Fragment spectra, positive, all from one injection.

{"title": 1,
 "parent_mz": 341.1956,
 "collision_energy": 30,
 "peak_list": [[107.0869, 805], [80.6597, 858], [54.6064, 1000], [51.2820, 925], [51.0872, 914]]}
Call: Ion formula probably C18H29O6+. Another ion of the same compound would help confirm this. Much of the strong signal is not assigned to this ion. The spectrum may be mixed. Observed at 1671 s.

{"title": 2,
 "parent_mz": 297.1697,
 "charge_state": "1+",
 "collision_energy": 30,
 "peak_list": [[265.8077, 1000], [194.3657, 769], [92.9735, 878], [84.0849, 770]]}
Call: Ion formula probably C16H25O5+. Another ion of the same compound would help confirm this. Much of the strong signal is not assigned to this ion. The spectrum may be mixed. Observed at 1671 s.

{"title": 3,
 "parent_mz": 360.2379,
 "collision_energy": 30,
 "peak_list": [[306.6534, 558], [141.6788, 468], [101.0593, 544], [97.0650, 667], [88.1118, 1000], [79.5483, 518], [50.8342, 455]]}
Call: Ion formula probably C18H34NO6+. Confidence 0.67. The spectrum may be mixed. Observed at 1672 s.
Peaks: m/z 101.0593 C5H9O2+; m/z 97.0650 C6H9O+; m/z 88.1118 C5H14N+

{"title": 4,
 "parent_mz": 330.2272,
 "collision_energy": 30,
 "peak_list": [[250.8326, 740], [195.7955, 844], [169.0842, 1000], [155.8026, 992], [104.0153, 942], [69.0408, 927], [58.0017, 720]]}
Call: Ion formula probably C17H32NO5+. Much of the strong signal is not assigned to this ion. The spectrum may be mixed. Observed at 1672 s.

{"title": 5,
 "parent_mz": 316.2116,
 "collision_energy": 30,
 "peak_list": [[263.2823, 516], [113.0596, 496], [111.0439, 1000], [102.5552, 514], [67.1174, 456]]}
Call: Composition C16H30NO5+; not identified further. Confidence 0.92. The spectrum may be mixed. Observed at 1672 s.
Peaks: m/z 113.0596 C6H9O2+; m/z 111.0439 C6H7O2+

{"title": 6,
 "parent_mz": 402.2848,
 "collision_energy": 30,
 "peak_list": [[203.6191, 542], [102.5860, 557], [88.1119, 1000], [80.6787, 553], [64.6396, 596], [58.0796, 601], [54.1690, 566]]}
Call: Composition C21H40NO6+; not identified further. A better scan would help confirm this. Much of the strong signal is not assigned to this ion. The spectrum may be mixed. Observed at 1672 s.

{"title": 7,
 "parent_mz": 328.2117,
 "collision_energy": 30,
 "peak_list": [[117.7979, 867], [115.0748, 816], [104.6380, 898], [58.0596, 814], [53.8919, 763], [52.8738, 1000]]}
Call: Ion formula probably C17H30NO5+. Much of the strong signal is not assigned to this ion. The spectrum may be mixed. Observed at 1672 s.

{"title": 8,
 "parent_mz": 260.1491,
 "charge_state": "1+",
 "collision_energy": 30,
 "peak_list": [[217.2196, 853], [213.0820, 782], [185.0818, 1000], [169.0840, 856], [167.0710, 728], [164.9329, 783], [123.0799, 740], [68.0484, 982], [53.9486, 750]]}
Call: Ion formula probably C12H22NO5+. A better scan would help confirm this. Much of the strong signal is not assigned to this ion. Observed at 1673 s.

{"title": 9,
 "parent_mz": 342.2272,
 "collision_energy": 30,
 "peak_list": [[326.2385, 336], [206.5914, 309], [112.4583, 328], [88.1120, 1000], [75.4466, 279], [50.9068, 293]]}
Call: Ion formula probably C18H32NO5+. Another ion of the same compound would help confirm this. Much of the strong signal is not assigned to this ion. The spectrum may be mixed. Observed at 1673 s.

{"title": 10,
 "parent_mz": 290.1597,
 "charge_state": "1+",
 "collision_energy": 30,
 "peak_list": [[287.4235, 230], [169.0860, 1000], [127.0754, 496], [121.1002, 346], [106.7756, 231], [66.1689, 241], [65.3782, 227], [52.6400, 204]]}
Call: Ion formula probably C13H24NO6+. Confidence 0.89. Observed at 1673 s.
Peaks: m/z 169.0860 C9H13O3+ (C4H11NO3 lost); m/z 127.0754 C7H11O2+ (C6H13NO4 lost); m/z 121.1002 C9H13+ (C4H11NO6 lost)

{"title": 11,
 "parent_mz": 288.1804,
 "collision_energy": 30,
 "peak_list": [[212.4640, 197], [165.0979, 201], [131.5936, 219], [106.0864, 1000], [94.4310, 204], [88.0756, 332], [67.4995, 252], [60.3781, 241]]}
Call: Ion formula probably C14H26NO5+. Confidence 0.67. Observed at 1673 s.
Peaks: m/z 106.0864 C4H12NO2+ (C10H14O3 lost); m/z 88.0756 C4H10NO+

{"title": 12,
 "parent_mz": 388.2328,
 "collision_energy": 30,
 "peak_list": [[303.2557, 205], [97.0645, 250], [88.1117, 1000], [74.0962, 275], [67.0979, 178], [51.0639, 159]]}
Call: Ion formula probably C19H34NO7+. A better scan would help confirm this. Confidence 0.88. The spectrum may be mixed. Observed at 1674 s.
Peaks: m/z 97.0645 C6H9O+; m/z 88.1117 C5H14N+; m/z 74.0962 C4H12N+

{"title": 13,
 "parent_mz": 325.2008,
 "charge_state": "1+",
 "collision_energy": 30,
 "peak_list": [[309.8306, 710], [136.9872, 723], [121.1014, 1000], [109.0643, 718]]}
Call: Ion formula probably C18H29O5+. Confidence 0.51. Observed at 1674 s.
Peaks: m/z 121.1014 C9H13+; m/z 109.0643 C7H9O+

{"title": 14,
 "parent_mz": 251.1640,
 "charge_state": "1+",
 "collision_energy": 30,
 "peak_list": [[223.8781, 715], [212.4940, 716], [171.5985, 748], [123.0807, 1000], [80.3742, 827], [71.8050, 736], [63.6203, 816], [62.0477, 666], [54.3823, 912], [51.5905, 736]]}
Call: Ion formula probably C15H23O3+. Much of the strong signal is not assigned to this ion. The spectrum may be mixed. Observed at 1674 s.

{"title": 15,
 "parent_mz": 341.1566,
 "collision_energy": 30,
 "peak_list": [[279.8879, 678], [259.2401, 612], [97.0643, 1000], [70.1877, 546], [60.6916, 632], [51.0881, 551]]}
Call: Ion formula probably C15H26NaO7+. Another ion of the same compound would help confirm this. Much of the strong signal is not assigned to this ion. The spectrum may be mixed. Observed at 1674 s.

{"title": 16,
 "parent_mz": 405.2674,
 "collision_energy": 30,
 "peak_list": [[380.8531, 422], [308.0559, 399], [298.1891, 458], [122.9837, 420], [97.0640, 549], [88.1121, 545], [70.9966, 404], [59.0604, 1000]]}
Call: Ion formula probably C20H38NO7+. The selected precursor is its M+1 isotope peak. Observed at 1674 s.

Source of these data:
Sample origin: Caenorhabditis elegans
Mass spectrometer: Thermo Orbitrap ID-X Tribrid
Run details: genotype: wild type; method: positive mode lipidomics, C18; medium: NGM plates with OP50, 51 mM NaCl; time: day 1 adult; material: whole worms (day 1 adults); sample source: C.Elegans tissue
Study: Soma to neuron communication links stress adaptation to stress avoidance behavior
